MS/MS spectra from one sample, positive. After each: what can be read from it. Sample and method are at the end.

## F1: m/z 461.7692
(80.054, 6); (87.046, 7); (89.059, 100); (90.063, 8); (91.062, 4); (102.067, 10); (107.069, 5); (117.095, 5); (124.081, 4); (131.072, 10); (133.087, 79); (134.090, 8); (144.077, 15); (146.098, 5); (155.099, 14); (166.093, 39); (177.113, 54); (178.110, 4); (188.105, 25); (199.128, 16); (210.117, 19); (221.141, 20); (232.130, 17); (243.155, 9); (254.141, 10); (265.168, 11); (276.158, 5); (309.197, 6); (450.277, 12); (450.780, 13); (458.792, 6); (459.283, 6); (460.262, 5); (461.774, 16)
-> Small ions: 107.069 C4H11O3+, 89.059 C4H9O2+. RT = 228 s

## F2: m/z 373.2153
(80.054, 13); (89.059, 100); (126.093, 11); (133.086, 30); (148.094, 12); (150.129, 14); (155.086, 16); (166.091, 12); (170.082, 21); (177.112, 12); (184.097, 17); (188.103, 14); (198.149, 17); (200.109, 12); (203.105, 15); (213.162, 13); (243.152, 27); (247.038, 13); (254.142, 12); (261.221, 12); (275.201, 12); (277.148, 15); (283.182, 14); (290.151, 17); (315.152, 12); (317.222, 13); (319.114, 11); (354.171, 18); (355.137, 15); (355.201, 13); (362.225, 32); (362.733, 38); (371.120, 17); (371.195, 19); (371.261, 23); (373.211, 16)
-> Small ions: 155.086 C12H11+, 150.129 C10H16N+, 126.093 C7H12NO+, 89.059 C4H9O2+. RT = 210 s

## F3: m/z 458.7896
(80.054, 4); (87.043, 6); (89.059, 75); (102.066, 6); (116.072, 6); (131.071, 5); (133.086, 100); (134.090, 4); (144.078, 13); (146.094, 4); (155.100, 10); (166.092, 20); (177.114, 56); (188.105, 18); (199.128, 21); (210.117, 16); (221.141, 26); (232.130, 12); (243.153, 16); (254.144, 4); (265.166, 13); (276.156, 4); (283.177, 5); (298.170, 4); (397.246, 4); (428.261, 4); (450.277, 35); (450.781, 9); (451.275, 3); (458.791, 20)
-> Small ions: 89.059 C4H9O2+, 87.043 C4H7O2+. RT = 225 s

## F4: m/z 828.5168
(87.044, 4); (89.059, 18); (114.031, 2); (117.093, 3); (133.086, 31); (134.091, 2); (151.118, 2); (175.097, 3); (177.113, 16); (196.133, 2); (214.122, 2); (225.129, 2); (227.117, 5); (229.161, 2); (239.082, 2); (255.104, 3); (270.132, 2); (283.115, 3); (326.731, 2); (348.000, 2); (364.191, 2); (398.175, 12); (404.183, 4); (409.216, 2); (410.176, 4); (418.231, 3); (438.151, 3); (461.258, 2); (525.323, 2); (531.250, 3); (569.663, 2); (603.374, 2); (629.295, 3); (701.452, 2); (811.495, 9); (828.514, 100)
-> Losses from the precursor: NH3 to 811.495. Tentative composition C36H78NO19+. RT = 217 s

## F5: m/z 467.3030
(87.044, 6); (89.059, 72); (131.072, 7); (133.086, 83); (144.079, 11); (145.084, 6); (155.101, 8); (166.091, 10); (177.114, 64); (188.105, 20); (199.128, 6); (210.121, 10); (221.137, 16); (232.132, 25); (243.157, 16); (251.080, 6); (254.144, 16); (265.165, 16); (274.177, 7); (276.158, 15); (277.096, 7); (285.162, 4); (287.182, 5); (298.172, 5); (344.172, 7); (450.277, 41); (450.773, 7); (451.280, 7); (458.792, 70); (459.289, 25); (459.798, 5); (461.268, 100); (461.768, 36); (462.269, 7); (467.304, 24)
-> Losses from the precursor: NH3 to 450.277. Small ions: 89.059 C4H9O2+, 87.044 C4H7O2+. RT = 227 s

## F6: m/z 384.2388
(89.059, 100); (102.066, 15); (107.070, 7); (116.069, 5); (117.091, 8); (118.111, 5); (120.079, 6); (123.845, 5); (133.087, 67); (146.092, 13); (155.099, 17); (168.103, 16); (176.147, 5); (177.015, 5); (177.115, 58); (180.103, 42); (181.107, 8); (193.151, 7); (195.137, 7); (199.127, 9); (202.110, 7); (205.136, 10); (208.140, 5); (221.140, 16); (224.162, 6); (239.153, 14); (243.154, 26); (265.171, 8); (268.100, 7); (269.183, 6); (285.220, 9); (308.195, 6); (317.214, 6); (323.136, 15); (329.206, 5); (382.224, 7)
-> Tentative composition C20H34NO6+. This ion alone may not settle the call. RT = 213 s

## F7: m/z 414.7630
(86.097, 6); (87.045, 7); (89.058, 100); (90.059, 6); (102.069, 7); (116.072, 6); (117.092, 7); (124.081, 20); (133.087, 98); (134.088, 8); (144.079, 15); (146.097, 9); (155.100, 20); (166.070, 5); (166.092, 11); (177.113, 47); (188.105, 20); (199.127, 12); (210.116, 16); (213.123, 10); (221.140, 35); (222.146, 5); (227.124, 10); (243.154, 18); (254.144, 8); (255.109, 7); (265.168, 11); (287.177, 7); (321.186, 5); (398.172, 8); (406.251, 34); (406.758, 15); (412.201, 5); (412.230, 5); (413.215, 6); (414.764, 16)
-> Small ions: 89.058 C4H9O2+, 87.045 C4H7O2+, 86.097 C5H12N+. RT = 217 s

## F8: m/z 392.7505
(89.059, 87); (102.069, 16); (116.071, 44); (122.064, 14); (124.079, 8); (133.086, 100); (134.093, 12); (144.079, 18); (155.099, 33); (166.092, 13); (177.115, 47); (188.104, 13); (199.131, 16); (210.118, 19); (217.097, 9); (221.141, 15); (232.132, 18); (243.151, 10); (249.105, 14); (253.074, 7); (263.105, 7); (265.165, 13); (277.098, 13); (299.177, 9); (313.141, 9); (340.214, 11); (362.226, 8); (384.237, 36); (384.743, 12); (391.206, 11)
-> Small ions: 116.071 C5H10NO2+, 89.059 C4H9O2+. RT = 211 s

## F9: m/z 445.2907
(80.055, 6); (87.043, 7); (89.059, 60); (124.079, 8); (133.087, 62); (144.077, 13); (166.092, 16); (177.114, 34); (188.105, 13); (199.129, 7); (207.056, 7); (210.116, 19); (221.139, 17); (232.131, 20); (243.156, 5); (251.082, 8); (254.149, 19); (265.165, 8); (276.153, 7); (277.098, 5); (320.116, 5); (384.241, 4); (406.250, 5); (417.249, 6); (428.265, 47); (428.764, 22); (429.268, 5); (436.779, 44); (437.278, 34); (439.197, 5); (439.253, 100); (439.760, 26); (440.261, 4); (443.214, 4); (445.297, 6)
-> Losses from the precursor: NH3 to 428.265. Small ions: 89.059 C4H9O2+, 87.043 C4H7O2+. RT = 222 s

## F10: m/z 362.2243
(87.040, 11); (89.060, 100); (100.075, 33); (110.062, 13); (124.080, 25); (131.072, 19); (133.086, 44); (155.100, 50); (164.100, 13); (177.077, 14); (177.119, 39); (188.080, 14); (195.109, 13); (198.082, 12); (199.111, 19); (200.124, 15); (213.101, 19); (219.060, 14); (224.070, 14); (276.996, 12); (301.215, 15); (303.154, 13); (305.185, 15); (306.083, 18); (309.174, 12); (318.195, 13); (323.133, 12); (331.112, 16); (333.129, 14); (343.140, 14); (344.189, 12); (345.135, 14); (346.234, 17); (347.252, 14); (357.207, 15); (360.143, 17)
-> Small ions: 110.062 C6H8NO+, 89.060 C4H9O2+. RT = 209 s

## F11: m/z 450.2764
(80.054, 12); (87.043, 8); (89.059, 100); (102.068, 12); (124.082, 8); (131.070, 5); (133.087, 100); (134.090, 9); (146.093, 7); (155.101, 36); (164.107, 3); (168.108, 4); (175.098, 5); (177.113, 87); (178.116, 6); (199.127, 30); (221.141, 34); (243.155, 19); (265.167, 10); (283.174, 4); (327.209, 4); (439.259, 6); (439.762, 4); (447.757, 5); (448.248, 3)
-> Small ions: 89.059 C4H9O2+, 87.043 C4H7O2+. RT = 227 s

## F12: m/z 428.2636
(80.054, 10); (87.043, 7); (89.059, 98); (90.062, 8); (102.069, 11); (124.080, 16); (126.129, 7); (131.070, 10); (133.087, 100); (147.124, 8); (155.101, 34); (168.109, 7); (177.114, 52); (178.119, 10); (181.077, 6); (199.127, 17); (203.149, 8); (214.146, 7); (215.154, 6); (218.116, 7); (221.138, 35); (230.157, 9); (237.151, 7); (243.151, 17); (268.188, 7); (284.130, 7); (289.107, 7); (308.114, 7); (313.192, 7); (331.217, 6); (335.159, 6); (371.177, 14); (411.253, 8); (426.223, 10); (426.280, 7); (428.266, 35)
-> Tentative composition C22H38NO7+. This spectrum alone may not be enough to confirm it. RT = 225 s

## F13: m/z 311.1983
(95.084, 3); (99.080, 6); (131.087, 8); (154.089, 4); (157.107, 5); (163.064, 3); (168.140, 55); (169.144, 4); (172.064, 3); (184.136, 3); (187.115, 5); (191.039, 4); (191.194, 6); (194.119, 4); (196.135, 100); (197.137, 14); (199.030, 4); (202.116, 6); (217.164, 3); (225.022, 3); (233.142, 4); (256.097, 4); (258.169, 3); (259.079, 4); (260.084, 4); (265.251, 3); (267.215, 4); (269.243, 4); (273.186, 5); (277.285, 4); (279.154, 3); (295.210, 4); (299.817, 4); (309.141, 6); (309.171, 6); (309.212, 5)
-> Likely formula C16H26N2O4 ([M+H]+, ion C16H27N2O4+). A better scan would help confirm this. RT = 220 s

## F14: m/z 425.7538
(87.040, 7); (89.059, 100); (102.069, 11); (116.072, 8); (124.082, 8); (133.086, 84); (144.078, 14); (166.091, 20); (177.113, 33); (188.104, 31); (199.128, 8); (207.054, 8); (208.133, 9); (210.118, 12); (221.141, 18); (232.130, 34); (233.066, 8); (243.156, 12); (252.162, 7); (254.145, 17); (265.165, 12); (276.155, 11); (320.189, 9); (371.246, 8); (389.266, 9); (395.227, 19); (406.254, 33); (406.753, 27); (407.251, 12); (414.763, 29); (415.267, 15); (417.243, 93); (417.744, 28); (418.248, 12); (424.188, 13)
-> Small ions: 116.072 C5H10NO2+, 89.059 C4H9O2+. RT = 218 s

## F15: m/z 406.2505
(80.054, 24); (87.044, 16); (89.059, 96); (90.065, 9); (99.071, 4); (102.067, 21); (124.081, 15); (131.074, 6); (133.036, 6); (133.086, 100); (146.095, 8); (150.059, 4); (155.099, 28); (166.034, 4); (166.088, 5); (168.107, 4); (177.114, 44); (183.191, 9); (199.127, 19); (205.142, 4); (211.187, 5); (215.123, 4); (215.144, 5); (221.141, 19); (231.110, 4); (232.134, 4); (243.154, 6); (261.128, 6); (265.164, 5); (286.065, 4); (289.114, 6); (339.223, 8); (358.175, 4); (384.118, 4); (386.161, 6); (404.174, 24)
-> Small ions: 89.059 C4H9O2+, 87.044 C4H7O2+. RT = 217 s

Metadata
Organism or sample type: Mus musculus
MS platform: maXis
Preparation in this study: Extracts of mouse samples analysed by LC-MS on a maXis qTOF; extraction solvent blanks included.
Model: MUP-uPA
Study: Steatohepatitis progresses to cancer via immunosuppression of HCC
